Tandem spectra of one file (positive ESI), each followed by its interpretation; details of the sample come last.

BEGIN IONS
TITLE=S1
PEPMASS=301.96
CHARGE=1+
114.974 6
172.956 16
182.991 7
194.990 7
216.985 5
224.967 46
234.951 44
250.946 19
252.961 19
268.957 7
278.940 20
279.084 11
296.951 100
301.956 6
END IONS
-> Likely inorganic or metal-containing ion. Retention time: 7.4 min.

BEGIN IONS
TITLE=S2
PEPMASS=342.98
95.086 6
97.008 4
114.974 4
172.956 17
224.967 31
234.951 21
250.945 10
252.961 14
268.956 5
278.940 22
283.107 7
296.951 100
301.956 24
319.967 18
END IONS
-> Likely inorganic or metal-containing ion. Retention time: 7.4 min.

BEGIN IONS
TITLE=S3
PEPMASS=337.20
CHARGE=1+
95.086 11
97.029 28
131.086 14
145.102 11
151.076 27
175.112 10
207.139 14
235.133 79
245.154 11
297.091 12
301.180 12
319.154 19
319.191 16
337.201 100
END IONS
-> By mass alone: 145.102 C11H13+, 131.086 C10H11+, 97.029 C5H5O2+, 95.086 C7H11+. Retention time: 7.5 min.

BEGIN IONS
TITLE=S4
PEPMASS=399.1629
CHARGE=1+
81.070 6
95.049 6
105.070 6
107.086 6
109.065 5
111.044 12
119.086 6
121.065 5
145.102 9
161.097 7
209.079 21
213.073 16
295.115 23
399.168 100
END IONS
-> By mass alone: 145.102 C11H13+, 121.065 C8H9O+, 119.086 C9H11+, 109.065 C7H9O+, 107.086 C8H11+, 105.070 C8H9+, 95.049 C6H7O+, 81.070 C6H9+. Retention time: 7.5 min.

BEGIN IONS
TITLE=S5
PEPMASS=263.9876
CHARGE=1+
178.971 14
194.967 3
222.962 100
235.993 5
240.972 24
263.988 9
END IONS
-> Likely inorganic or metal-containing ion. Retention time: 7.5 min.

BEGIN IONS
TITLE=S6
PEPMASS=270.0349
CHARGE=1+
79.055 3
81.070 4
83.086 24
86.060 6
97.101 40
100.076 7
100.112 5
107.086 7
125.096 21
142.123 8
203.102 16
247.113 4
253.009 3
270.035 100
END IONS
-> Unassigned. Retention time: 7.7 min.

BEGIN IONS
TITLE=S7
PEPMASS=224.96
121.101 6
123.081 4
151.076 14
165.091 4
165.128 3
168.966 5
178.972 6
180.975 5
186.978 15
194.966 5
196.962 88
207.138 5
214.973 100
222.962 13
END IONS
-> Likely inorganic or metal-containing ion. Retention time: 7.7 min.

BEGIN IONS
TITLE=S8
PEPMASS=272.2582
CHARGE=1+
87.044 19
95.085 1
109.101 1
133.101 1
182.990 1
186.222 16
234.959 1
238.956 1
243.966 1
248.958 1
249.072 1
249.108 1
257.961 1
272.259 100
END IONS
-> By mass alone: 87.044 C4H7O2+. Retention time: 7.8 min.

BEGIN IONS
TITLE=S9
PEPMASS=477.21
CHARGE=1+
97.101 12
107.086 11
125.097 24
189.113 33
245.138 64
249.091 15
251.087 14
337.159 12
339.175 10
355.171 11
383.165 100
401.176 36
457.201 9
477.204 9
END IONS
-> By mass alone: 125.097 C8H13O+, 107.086 C8H11+, 97.101 C7H13+. Retention time: 7.8 min.

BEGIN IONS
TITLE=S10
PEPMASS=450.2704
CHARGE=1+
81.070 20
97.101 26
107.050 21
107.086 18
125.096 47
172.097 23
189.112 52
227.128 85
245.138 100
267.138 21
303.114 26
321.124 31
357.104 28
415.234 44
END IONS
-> By mass alone: 107.086 C8H11+, 107.050 C7H7O+, 97.101 C7H13+, 81.070 C6H9+. Retention time: 7.9 min.

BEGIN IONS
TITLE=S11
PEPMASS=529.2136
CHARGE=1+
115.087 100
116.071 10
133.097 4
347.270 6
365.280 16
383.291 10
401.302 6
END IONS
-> By mass alone: 116.071 C5H10NO2+, 115.087 C5H11N2O+. Retention time: 7.9 min.

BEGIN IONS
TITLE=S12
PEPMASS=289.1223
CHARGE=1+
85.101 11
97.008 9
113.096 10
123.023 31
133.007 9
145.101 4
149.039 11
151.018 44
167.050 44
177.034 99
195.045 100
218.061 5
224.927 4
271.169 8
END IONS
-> By mass alone: 85.101 C6H13+. Retention time: 7.9 min.

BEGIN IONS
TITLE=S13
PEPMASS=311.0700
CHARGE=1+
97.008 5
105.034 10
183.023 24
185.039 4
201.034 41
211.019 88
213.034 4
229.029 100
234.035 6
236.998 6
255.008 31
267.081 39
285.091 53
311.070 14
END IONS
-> No confident match or formula. Retention time: 8.0 min.

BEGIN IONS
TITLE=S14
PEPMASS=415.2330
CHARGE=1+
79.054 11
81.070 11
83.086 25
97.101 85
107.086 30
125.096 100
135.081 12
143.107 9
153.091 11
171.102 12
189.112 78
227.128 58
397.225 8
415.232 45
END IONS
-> By mass alone: 171.102 C9H15O3+, 135.081 C9H11O+, 107.086 C8H11+, 97.101 C7H13+, 83.086 C6H11+, 81.070 C6H9+, 79.054 C6H7+. Retention time: 8.0 min.

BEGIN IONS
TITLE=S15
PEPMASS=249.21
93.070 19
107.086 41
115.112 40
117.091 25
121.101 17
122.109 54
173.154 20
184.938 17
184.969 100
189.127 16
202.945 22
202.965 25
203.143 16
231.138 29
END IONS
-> Not annotated. Retention time: 8.1 min.

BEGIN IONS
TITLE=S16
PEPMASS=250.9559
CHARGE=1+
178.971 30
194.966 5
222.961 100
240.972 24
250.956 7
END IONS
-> Likely inorganic or metal-containing ion. Retention time: 8.1 min.

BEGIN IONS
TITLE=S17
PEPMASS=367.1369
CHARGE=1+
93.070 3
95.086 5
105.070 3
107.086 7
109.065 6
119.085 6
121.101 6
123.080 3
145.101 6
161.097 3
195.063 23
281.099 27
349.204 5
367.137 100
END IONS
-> By mass alone: 145.101 C11H13+, 121.101 C9H13+, 119.085 C9H11+, 107.086 C8H11+, 105.070 C8H9+, 95.086 C7H11+, 93.070 C7H9+. Retention time: 8.1 min.

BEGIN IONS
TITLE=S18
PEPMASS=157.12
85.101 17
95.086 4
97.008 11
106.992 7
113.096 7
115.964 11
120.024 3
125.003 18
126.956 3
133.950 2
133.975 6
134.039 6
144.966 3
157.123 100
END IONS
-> By mass alone: 85.101 C6H13+. Retention time: 8.2 min.

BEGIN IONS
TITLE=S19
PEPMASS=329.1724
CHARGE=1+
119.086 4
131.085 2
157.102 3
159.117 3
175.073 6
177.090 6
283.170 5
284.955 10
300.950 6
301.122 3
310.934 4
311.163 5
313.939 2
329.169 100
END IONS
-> By mass alone: 159.117 C12H15+, 157.102 C12H13+, 131.085 C10H11+, 119.086 C9H11+. Retention time: 8.2 min.

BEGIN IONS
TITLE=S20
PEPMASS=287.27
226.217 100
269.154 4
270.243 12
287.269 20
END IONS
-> No annotation. Retention time: 8.3 min.

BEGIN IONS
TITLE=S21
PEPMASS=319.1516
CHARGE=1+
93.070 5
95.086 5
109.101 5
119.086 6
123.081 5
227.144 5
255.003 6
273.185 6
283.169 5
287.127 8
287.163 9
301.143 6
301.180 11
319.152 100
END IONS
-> By mass alone: 123.081 C8H11O+, 119.086 C9H11+, 109.101 C8H13+, 95.086 C7H11+, 93.070 C7H9+. Retention time: 8.5 min.

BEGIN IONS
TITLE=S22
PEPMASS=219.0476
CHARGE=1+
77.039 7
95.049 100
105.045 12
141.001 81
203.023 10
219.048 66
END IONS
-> By mass alone: 77.039 C6H5+. Retention time: 8.5 min.

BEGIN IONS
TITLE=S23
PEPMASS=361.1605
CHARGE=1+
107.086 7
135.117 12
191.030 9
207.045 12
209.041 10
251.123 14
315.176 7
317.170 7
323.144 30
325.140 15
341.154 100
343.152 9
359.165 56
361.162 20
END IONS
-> By mass alone: 135.117 C10H15+, 107.086 C8H11+. Retention time: 8.5 min.

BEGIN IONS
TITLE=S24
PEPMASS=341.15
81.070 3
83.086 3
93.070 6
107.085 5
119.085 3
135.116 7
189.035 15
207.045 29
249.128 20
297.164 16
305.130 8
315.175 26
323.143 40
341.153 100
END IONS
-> By mass alone: 135.116 C10H15+, 119.085 C9H11+, 107.085 C8H11+, 93.070 C7H9+, 83.086 C6H11+, 81.070 C6H9+. Retention time: 8.5 min.

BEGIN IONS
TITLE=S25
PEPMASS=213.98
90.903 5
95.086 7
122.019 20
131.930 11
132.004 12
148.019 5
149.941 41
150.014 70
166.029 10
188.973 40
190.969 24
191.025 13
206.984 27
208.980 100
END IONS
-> Likely inorganic or metal-containing ion. Retention time: 8.7 min.

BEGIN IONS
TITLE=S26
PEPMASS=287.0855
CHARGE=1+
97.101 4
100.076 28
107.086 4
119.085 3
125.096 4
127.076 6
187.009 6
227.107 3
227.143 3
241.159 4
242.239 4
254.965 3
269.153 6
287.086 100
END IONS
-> By mass alone: 119.085 C9H11+, 107.086 C8H11+, 100.076 C5H10NO+. Retention time: 8.8 min.

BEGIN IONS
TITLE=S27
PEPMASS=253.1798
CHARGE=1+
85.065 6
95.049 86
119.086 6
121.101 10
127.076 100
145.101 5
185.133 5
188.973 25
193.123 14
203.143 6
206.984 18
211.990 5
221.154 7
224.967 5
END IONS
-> By mass alone: 121.101 C9H13+, 119.086 C9H11+, 85.065 C5H9O+. Retention time: 8.9 min.

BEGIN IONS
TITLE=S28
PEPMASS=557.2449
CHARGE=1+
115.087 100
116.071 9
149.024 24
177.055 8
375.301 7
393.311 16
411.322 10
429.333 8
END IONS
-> By mass alone: 116.071 C5H10NO2+, 115.087 C5H11N2O+. Retention time: 8.9 min.

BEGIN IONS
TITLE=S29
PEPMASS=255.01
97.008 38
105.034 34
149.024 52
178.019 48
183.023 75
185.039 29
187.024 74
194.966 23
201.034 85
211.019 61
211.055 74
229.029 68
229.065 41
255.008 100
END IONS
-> Likely calcium adduct ion: CaC14H8ONa+. Retention time: 8.9 min.

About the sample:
Study organism: Pseudonitzschia
Acquired on: Q-Exactive
Setting: coastal seawater site
Extract: unfiltered
Material: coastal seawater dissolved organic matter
Data set: Pseudonitzschia Metabolomes
